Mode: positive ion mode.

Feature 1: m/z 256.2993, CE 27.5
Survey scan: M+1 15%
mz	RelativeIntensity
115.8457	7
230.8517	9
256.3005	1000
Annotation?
Ion formula C17H38N+; adduct and structure open. This scan alone may not settle the call. RT = 14.4 min

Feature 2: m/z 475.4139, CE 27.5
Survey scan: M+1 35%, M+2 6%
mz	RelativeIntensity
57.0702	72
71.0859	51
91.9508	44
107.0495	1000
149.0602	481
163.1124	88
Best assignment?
Likely octadecyl 3-(3-tert-butyl-4-hydroxyphenyl)propanoate, CCCCCCCCCCCCCCCCCCOC(=O)CCc1ccc(O)c(C(C)(C)C)c1 or a close isomer (C31H54O3, [M+H]+). Class: Fatty Acyls. RT = 14.4 min.
Candidates for C31H54O3 [M+H]+, with the chance of each: octadecyl 3-(3-tert-butyl-4-hydroxyphenyl)propanoate, CCCCCCCCCCCCCCCCCCOC(=O)CCc1ccc(O)c(C(C)(C)C)c1 (0.71); tetradecyl 3-(3,5-ditert-butyl-4-hydroxyphenyl)propanoate, CCCCCCCCCCCCCCOC(=O)CCc1cc(C(C)(C)C)c(O)c(C(C)(C)C)c1 (0.04); none of these (0.25)
Peak formulas, by exact mass: 57.0702 C4H9+; 71.0859 C5H11+; 107.0495 C7H7O+; 149.0602 C9H9O2+; 163.1124 C11H15O+

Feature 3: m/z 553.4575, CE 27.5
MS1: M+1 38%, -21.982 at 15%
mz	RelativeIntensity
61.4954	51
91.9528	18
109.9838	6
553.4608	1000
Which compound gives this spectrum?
Ion formula C35H62NaO3+; adduct and structure open. This ion alone may not settle the call. RT = 14.4 min

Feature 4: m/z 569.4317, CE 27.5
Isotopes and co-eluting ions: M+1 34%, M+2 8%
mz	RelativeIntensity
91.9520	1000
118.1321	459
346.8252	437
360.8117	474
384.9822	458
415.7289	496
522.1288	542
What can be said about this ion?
Ion formula C35H62KO3+; adduct and structure open. This ion alone may not settle the call. Some main peaks are unassigned, so the spectrum may be mixed. RT = 14.4 min

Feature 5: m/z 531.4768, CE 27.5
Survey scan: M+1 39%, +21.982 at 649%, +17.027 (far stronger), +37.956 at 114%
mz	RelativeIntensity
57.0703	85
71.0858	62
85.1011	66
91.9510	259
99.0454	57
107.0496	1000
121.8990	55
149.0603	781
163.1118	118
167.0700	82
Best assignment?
Likely Irganox 1076, CCCCCCCCCCCCCCCCCCOC(=O)CCc1cc(C(C)(C)C)c(O)c(C(C)(C)C)c1 or a close isomer (C35H62O3, [M+H]+). Class: Fatty Acyls. RT = 14.4 min.
Candidates for C35H62O3 [M+H]+, with the chance of each: Irganox 1076, CCCCCCCCCCCCCCCCCCOC(=O)CCc1cc(C(C)(C)C)c(O)c(C(C)(C)C)c1 (0.76); octadecyl 3-[3,5-di(butan-2-yl)-4-hydroxyphenyl]propanoate, CCCCCCCCCCCCCCCCCCOC(=O)CCc1cc(C(C)CC)c(O)c(C(C)CC)c1 (0.04); none of these (0.20)
Peak formulas, by exact mass: 57.0703 C4H9+; 71.0858 C5H11+; 85.1011 C6H13+; 99.0454 C5H7O2+; 107.0496 C7H7O+; 149.0603 C9H9O2+; 163.1118 C11H15O+; 167.0700 C9H11O3+

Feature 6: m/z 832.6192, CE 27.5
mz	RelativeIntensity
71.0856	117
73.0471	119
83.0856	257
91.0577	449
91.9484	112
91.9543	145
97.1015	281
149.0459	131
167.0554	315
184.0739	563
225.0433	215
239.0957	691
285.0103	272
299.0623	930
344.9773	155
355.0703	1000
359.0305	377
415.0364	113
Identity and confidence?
Likely siloxane background ion. The spectrum may be mixed. RT = 14.4 min

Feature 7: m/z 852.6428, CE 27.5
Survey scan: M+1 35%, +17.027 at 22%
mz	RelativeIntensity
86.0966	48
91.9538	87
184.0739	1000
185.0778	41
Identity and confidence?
Best ion formula, uncertain: C49H91NO8P+. RT = 14.4 min.
Peak formulas, by exact mass: 86.0966 C5H12N+; 184.0739 C5H15NO4P+

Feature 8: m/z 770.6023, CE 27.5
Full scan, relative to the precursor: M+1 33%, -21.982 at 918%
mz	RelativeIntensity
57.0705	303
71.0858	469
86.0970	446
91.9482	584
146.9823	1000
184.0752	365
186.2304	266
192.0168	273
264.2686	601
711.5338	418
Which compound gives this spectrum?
Tentatively the lipid PC O-34:0 (C42H86NO7P, [M+Na]+). RT = 14.4 min.
Peak formulas, by exact mass: 57.0705 C4H9+; 71.0858 C5H11+; 86.0970 C5H12N+; 146.9823 C2H5NaO4P+; 711.5338 C39H77NaO7P+

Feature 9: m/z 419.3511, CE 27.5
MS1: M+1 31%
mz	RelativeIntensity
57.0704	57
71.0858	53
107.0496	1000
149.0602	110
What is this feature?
Likely formula C27H46O3 ([M+H]+, ion C27H47O3+). RT = 14.5 min.
Candidates for C27H46O3 [M+H]+, with the chance of each: octadecyl 3-(4-hydroxyphenyl)propanoate, CCCCCCCCCCCCCCCCCCOC(=O)CCc1ccc(O)cc1 (0.29); none of these (0.71)
Peak formulas, by exact mass: 57.0704 C4H9+; 71.0858 C5H11+; 107.0496 C7H7O+; 149.0602 C9H9O2+

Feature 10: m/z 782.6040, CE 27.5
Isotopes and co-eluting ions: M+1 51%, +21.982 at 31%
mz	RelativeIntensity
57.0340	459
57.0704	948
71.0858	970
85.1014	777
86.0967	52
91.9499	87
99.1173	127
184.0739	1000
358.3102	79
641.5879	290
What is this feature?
Neutral losses: C2H8NO4P to 641.5879. Small ions: 99.1173 C7H15+, 86.0967 C5H12N+, 85.1014 C6H13+, 71.0858 C5H11+, 57.0704 C4H9+, 57.0340 C3H5O+. RT = 14.5 min

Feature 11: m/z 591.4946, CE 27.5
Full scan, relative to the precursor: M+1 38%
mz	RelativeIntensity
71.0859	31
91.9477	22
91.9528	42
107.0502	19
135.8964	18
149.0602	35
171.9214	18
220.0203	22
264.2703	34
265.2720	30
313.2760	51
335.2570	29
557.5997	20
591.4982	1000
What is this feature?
Likely formula C35H68O5 ([M+Na]+, ion C35H68NaO5+). RT = 14.5 min

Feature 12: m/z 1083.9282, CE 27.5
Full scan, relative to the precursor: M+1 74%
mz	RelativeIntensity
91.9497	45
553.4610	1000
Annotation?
Best ion formula, uncertain: C70H124NaO6+. This ion alone may not settle the call. Some main peaks are unassigned, so the spectrum may be mixed. RT = 14.5 min

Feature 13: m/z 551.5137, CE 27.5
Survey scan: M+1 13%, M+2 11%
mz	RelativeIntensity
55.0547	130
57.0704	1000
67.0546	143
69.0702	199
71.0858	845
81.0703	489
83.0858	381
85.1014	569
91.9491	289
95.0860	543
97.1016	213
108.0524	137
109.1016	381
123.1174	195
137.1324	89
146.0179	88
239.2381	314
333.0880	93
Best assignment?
Candidate ion formulas, none certain: C34H67N2O3+ 0.62. The first would be C34H66N2O3 as [M+H]+. If C34H67N2O3+: assigned ions: 239.2381 C16H31O+, 137.1324 C10H17+, 123.1174 C9H15+, 109.1016 C8H13+, 97.1016 C7H13+, 95.0860 C7H11+, 85.1014 C6H13+, 83.0858 C6H11+, 81.0703 C6H9+, 71.0858 C5H11+, 69.0702 C5H9+, 67.0546 C5H7+, 57.0704 C4H9+, 55.0547 C4H7+. RT = 14.5 min

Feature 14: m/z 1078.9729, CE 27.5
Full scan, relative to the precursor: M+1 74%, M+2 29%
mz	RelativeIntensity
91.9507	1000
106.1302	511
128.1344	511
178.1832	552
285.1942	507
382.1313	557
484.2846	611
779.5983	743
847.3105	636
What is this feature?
Ion formula C70H128NO6+; adduct and structure open. This ion alone may not settle the call. Some main peaks are unassigned, so the spectrum may be mixed. RT = 14.5 min

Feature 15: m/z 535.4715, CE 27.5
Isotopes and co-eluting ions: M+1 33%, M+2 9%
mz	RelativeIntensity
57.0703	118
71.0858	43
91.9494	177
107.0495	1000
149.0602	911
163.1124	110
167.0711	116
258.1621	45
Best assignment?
Candidate ion formulas, none certain: C34H63O4+ 0.83. If C34H63O4+: fragments: 167.0711 C9H11O3+, 163.1124 C11H15O+, 149.0602 C9H9O2+, 107.0495 C7H7O+, 71.0858 C5H11+, 57.0703 C4H9+. RT = 14.5 min

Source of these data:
Source: Mus musculus
Mass spectrometer: Thermo Q Exactive Orbitrap
Study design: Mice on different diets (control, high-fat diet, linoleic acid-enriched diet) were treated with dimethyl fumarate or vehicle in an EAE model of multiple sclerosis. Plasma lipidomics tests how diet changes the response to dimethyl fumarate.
Material: blood plasma
Medium: control diet
Treatment: dimethyl fumarate
Sample metadata: chromatography: Reversed phase; Thermo Acclaim C30 (150 x 2.1mm,3um); sample source: Plasma
Dataset: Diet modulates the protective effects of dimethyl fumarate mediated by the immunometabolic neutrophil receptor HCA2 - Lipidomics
